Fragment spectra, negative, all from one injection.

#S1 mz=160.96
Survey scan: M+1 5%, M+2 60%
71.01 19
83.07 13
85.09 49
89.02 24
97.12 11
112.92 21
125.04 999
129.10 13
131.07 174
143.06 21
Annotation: Best ion formula, uncertain: C6H3Cl2O-. A better scan would help confirm this. Elutes at 47.0 min. Collision energy 35.

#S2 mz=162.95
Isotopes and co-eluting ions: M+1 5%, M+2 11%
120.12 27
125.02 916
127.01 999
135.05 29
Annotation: Best ion formula, uncertain: C6H3Cl2O-. The selected precursor is its M+2 isotope peak. Elutes at 47.2 min. Collision energy 35.

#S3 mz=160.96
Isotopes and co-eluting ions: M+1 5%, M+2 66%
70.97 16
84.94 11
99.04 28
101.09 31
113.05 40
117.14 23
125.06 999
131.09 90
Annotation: Best ion formula, uncertain: C6H3Cl2O-. A better scan would help confirm this. Elutes at 46.9 min. Collision energy 35.

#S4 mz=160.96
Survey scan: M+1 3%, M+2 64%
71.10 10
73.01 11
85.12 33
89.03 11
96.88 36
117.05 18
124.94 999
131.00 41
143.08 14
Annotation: Best ion formula, uncertain: C6H3Cl2O-. A better scan would help confirm this. Elutes at 47.1 min. Collision energy 35.

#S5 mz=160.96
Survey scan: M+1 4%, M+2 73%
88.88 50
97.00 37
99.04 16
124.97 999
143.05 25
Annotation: The ion is C6H3Cl2O-. May be an in-source fragment. Elutes at 46.9 min. Collision energy 35.

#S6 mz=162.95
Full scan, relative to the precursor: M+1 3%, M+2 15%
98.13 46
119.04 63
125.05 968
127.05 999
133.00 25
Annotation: Best ion formula, uncertain: C6H3Cl2O-. The selected precursor is its M+2 isotope peak. Elutes at 47.1 min. Collision energy 35.

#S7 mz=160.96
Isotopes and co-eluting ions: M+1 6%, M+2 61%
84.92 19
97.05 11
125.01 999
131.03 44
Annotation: Best ion formula, uncertain: C6H3Cl2O-. A better scan would help confirm this. Elutes at 47.1 min. Collision energy 35.

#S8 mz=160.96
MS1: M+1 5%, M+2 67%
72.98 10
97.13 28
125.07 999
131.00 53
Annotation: Best ion formula, uncertain: C6H3Cl2O-. A better scan would help confirm this. Elutes at 46.8 min. Collision energy 35.

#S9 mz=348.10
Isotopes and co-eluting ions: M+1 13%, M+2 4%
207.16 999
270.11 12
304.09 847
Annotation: Best ion formula, uncertain: C16H18N3O4S-. A better scan would help confirm this. Elutes at 47.1 min. Collision energy 35.

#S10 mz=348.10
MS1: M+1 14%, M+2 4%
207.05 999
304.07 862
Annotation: [M-H]- of C16H19N3O4S; a weak lead is Ampicillin, CC1(C)SC2C(NC(=O)C(N)c3ccccc3)C(=O)N2C1C(=O)O or something close to it. A better scan would help confirm this. Elutes at 46.9 min. Collision energy 35.
Ranked candidates for C16H19N3O4S [M-H]-: Ampicillin, CC1(C)SC2C(NC(=O)C(N)c3ccccc3)C(=O)N2C1C(=O)O 56%; CC1(C)SC2CN(NC(=O)Cc3ccccc3)C(=O)N2C1C(=O)O 6%; Penicillin T, CC1(C)SC2C(NC(=O)Cc3ccc(N)cc3)C(=O)N2C1C(=O)O 6%; cephradine, CC1=C(C(=O)O)N2C(=O)C(NC(=O)C(N)C3=CCC=CC3)C2SC1 4%; something else 28%

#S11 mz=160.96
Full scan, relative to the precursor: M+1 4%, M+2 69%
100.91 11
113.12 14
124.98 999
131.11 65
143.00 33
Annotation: Best ion formula, uncertain: C6H3Cl2O-. Elutes at 47.1 min. Collision energy 35.
Ranked candidates for C6H4Cl2O [M-H]-: 3,4-Dichlorophenol, Oc1ccc(Cl)c(Cl)c1 25%; 2,5-Dichlorophenol, Oc1cc(Cl)ccc1Cl 13%; 2,4-Dichlorophenol, Oc1ccc(Cl)cc1Cl 8%; something else 54%

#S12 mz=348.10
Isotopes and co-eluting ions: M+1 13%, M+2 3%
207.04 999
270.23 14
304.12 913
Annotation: Best ion formula, uncertain: C16H18N3O4S-. A better scan would help confirm this. Elutes at 46.9 min. Collision energy 35.

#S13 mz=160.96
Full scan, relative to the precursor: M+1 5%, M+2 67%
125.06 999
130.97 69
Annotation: Best ion formula, uncertain: C6H3Cl2O-. A better scan would help confirm this. Elutes at 46.7 min. Collision energy 35.

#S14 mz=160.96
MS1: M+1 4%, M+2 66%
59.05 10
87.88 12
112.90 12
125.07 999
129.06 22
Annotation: Best ion formula, uncertain: C6H3Cl2O-. A better scan would help confirm this. Elutes at 47.0 min. Collision energy 35.

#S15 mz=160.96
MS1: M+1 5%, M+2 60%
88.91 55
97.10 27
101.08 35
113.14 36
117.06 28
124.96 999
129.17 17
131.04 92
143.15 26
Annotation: Best ion formula, uncertain: C6H3Cl2O-. A better scan would help confirm this. Elutes at 46.9 min. Collision energy 35.

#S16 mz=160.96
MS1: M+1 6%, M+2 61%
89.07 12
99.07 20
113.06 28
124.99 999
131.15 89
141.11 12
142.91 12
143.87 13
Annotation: Best ion formula, uncertain: C6H3Cl2O-. A better scan would help confirm this. Elutes at 46.8 min. Collision energy 35.

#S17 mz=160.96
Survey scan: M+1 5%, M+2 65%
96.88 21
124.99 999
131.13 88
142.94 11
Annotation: Best ion formula, uncertain: C6H3Cl2O-. A better scan would help confirm this. Elutes at 47.0 min. Collision energy 35.

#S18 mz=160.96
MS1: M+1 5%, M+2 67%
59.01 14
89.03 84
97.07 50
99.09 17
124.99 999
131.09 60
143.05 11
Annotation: Best ion formula, uncertain: C6H3Cl2O-. A better scan would help confirm this. Elutes at 46.8 min. Collision energy 35.

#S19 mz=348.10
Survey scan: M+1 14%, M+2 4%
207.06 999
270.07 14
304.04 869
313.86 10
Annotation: [M-H]- of C16H19N3O4S; a weak lead is Ampicillin, CC1(C)SC2C(NC(=O)C(N)c3ccccc3)C(=O)N2C1C(=O)O or something close to it. A better scan would help confirm this. Elutes at 46.7 min. Collision energy 35.
Ranked candidates for C16H19N3O4S [M-H]-: Ampicillin, CC1(C)SC2C(NC(=O)C(N)c3ccccc3)C(=O)N2C1C(=O)O 56%; CC1(C)SC2CN(NC(=O)Cc3ccccc3)C(=O)N2C1C(=O)O 6%; Penicillin T, CC1(C)SC2C(NC(=O)Cc3ccc(N)cc3)C(=O)N2C1C(=O)O 6%; cephradine, CC1=C(C(=O)O)N2C(=O)C(NC(=O)C(N)C3=CCC=CC3)C2SC1 4%; something else 28%

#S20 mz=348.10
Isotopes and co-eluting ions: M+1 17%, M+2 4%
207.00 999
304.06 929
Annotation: [M-H]- of C16H19N3O4S; a weak lead is Ampicillin, CC1(C)SC2C(NC(=O)C(N)c3ccccc3)C(=O)N2C1C(=O)O or something close to it. A better scan would help confirm this. Elutes at 46.8 min. Collision energy 35.
Ranked candidates for C16H19N3O4S [M-H]-: Ampicillin, CC1(C)SC2C(NC(=O)C(N)c3ccccc3)C(=O)N2C1C(=O)O 56%; CC1(C)SC2CN(NC(=O)Cc3ccccc3)C(=O)N2C1C(=O)O 6%; Penicillin T, CC1(C)SC2C(NC(=O)Cc3ccc(N)cc3)C(=O)N2C1C(=O)O 6%; cephradine, CC1=C(C(=O)O)N2C(=O)C(NC(=O)C(N)C3=CCC=CC3)C2SC1 4%; something else 28%

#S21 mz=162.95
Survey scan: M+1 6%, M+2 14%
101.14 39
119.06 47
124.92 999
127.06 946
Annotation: Best ion formula, uncertain: C6H3Cl2O-. The selected precursor is its M+2 isotope peak. Elutes at 47.1 min. Collision energy 35.

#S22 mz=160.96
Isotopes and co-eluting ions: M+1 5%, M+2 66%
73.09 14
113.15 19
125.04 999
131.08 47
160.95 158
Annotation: Best ion formula, uncertain: C6H3Cl2O-. A better scan would help confirm this. Elutes at 47.2 min. Collision energy 35.

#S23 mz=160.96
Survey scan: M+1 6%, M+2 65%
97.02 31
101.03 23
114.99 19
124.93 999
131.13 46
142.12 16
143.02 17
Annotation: Best ion formula, uncertain: C6H3Cl2O-. A better scan would help confirm this. Elutes at 46.9 min. Collision energy 35.

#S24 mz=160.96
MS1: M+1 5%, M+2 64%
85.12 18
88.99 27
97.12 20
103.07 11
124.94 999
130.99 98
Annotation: Best ion formula, uncertain: C6H3Cl2O-. A better scan would help confirm this. Elutes at 46.7 min. Collision energy 35.

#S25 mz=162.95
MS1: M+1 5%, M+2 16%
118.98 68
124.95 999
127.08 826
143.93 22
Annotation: Best ion formula, uncertain: C6H3Cl2O-. The selected precursor is its M+2 isotope peak. Elutes at 47.1 min. Collision energy 35.

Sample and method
Listed for the study as a whole: Jatropha curcas, blank sample
Acquired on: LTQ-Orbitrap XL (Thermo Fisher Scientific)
Sample: organism: Jatropha curcas; dev stage: stage 4; tissue: fruit; isolate: KDRI2022_SE15_JC0004
Study: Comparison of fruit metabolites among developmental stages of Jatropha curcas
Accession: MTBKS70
